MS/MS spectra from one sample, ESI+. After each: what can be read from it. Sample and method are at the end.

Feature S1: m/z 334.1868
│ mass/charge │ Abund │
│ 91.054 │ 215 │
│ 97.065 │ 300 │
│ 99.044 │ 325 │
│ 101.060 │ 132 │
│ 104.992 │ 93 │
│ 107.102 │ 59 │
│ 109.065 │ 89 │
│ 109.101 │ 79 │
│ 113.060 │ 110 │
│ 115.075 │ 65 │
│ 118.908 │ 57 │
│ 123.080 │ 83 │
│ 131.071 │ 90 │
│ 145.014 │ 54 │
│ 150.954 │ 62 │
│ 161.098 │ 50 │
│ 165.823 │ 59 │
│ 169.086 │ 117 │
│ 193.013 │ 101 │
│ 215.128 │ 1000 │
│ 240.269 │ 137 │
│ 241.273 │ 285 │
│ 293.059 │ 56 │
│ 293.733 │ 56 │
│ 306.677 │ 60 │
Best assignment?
Tentative composition C15H28NO7+. This scan alone may not settle the call. Estimated probability 0.70. Retention 22.2 min.

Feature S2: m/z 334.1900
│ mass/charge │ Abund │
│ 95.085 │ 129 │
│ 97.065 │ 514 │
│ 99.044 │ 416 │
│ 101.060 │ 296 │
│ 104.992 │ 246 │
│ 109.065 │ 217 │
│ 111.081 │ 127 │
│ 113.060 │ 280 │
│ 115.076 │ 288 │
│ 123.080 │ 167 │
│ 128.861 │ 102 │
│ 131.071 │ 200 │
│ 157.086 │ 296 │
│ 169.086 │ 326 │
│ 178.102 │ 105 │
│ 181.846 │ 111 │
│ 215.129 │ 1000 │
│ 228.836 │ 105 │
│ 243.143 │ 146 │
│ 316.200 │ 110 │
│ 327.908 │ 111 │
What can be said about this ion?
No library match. Formula: undetermined. Small ions: 115.076 C6H11O2+, 113.060 C6H9O2+, 101.060 C5H9O2+. Retention 22.0 min.

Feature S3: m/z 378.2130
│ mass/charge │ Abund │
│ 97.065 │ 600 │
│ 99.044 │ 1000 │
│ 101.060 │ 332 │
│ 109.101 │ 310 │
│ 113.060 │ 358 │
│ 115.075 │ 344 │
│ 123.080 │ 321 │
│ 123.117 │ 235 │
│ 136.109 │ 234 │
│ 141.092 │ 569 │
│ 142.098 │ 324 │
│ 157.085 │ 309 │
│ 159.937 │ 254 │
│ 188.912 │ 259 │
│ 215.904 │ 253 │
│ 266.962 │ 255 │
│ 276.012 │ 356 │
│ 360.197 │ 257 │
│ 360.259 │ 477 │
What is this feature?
Tentative composition C17H32NO8+. This scan alone may not settle the call. Estimated probability 0.79. Retention 22.2 min.

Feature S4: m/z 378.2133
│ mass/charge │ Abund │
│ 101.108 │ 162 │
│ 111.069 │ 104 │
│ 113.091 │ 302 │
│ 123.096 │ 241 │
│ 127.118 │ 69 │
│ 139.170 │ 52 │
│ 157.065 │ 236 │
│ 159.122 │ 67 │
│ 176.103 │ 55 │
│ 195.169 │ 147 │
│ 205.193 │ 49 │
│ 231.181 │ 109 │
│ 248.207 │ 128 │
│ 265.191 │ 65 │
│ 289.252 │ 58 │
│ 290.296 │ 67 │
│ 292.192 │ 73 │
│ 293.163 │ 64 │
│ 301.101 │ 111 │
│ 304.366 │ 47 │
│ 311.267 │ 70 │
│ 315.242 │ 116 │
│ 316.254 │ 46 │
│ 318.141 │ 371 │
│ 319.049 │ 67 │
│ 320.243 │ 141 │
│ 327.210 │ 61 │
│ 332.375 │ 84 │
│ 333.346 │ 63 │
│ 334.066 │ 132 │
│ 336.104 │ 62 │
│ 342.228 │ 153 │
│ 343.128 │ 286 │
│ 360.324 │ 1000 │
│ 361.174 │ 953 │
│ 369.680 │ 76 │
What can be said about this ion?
Tentative composition C17H32NO8+. This scan alone may not settle the call. Retention 22.1 min.

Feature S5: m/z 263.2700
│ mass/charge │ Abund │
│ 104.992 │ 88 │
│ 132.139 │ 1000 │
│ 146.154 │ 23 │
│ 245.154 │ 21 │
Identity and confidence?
Tentative composition C14H35N2O2+. Estimated probability 0.74. Retention 22.0 min.

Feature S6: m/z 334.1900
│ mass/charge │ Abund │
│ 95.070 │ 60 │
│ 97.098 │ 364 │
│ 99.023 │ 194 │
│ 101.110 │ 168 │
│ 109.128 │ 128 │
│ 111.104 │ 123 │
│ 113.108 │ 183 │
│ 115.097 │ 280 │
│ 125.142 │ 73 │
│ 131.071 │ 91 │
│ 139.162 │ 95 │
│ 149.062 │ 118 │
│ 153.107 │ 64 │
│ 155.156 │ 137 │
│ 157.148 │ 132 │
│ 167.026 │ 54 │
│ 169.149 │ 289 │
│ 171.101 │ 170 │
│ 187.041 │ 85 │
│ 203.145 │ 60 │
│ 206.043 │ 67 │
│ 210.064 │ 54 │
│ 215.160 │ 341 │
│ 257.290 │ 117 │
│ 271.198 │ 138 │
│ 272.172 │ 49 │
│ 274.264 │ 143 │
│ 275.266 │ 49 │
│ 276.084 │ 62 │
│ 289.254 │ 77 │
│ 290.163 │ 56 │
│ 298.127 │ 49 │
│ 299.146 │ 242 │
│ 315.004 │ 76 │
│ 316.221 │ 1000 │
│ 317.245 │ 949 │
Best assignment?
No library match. Formula: undetermined. Small ions: 131.071 C6H11O3+, 115.097 C4H11N4+, 113.108 C6H13N2+. Retention 21.9 min.

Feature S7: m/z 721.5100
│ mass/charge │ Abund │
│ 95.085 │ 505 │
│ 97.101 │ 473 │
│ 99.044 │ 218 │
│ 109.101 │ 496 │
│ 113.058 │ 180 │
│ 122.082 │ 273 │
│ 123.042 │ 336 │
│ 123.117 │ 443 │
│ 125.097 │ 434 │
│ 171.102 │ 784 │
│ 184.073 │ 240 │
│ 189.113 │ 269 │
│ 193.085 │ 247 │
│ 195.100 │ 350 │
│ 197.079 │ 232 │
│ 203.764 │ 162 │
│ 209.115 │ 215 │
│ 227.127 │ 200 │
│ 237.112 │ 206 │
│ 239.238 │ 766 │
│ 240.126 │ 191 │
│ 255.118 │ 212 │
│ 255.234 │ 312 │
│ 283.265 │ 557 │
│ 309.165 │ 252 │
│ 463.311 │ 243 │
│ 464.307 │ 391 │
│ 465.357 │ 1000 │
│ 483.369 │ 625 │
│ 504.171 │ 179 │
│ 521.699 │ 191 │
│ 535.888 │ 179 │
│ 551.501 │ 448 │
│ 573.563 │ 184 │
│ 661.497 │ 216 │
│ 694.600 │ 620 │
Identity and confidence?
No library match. Formula: undetermined. Small ions: 171.102 C9H15O3+, 109.101 C8H13+, 95.085 C7H11+. Retention 22.2 min.

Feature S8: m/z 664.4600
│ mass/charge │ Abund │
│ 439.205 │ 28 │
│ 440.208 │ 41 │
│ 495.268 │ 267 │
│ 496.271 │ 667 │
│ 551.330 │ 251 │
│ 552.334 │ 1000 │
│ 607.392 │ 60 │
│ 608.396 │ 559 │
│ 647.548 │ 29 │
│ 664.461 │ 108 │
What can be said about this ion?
Tentative composition C42H64O4P+. What was isolated is the M+1 isotope of that ion. Retention 21.9 min.

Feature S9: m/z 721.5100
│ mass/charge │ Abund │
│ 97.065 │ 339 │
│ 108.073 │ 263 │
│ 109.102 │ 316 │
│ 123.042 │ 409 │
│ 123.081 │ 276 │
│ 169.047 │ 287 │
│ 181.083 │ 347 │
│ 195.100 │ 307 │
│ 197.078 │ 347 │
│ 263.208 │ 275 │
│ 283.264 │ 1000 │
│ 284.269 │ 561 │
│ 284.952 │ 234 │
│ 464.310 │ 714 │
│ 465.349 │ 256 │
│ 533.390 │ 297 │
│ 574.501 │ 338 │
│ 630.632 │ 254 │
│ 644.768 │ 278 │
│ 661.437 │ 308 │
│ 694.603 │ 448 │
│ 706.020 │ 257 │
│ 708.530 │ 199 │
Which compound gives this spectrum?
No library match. Formula: undetermined. Small ions: 123.081 C8H11O+, 109.102 C8H13+, 97.065 C6H9O+. Retention 22.0 min.

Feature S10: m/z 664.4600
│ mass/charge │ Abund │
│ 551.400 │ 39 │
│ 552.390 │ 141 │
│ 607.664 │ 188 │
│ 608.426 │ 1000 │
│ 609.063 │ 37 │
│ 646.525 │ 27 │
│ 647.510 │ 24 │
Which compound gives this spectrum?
Tentative composition C42H64O4P+. What was isolated is the M+1 isotope of that ion. Retention 22.2 min.

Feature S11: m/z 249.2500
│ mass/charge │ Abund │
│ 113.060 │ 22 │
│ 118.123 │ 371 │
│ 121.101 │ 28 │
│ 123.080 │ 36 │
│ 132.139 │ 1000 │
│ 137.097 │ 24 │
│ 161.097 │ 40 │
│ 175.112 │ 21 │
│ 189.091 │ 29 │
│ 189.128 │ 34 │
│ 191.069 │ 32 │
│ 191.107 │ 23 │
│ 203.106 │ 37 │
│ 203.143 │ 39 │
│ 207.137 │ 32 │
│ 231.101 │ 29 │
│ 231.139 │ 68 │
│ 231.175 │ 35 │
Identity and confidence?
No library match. Formula: undetermined. Retention 22.1 min.

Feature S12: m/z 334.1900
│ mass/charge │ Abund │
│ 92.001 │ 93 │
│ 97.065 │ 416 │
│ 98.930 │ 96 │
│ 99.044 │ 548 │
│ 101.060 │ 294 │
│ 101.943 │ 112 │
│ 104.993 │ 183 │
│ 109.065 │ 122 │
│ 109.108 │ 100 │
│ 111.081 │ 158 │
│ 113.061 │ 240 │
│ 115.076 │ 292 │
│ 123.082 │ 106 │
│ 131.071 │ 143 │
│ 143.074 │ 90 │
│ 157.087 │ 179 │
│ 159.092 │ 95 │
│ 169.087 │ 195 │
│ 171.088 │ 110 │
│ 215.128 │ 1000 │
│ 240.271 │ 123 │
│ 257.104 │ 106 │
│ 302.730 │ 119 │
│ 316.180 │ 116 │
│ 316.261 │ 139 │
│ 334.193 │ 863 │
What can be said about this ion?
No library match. Formula: undetermined. Neutral losses: H2O to 316.180. Small ions: 115.076 C6H11O2+, 101.060 C5H9O2+, 99.044 C5H7O2+. Retention 21.9 min.

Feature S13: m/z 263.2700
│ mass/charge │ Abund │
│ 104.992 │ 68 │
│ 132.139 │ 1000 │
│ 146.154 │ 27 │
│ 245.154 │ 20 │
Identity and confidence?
Tentative composition C14H35N2O2+. Estimated probability 0.74. Retention 22.3 min.

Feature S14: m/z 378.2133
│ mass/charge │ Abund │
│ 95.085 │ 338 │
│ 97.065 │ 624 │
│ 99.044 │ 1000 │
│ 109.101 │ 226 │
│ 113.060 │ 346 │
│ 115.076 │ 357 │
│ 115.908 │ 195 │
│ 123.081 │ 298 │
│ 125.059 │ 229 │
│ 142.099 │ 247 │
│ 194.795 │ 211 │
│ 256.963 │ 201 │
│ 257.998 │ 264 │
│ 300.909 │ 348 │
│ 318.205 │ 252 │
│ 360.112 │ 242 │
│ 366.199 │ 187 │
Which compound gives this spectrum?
Tentative composition C17H32NO8+. This scan alone may not settle the call. Estimated probability 0.79. Retention 22.1 min.

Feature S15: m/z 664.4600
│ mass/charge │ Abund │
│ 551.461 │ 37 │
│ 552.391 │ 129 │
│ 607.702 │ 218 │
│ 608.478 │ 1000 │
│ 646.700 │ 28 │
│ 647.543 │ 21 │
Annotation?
Tentative composition C42H64O4P+. What was isolated is the M+1 isotope of that ion. Retention 21.9 min.

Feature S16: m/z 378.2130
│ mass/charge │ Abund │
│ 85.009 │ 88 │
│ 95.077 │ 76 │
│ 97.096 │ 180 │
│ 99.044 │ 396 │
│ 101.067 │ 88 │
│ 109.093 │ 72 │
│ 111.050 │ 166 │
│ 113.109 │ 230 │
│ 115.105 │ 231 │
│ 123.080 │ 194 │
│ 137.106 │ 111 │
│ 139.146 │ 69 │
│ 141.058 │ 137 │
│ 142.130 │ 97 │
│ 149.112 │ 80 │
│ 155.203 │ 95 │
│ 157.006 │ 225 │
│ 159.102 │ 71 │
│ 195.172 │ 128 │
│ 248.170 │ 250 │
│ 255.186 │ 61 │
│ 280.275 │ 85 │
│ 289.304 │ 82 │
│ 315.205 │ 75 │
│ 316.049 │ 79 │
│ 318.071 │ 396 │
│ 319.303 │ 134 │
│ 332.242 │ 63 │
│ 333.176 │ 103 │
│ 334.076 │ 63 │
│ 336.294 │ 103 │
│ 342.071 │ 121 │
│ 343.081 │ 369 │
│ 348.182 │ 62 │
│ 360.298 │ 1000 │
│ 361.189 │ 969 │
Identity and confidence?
Tentative composition C17H32NO8+. This scan alone may not settle the call. Retention 22.2 min.

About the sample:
Mass spectrometer: LTQ Velos ETD
Run type: blank
Method: LC-MS/MS lipidomics positive mode
Data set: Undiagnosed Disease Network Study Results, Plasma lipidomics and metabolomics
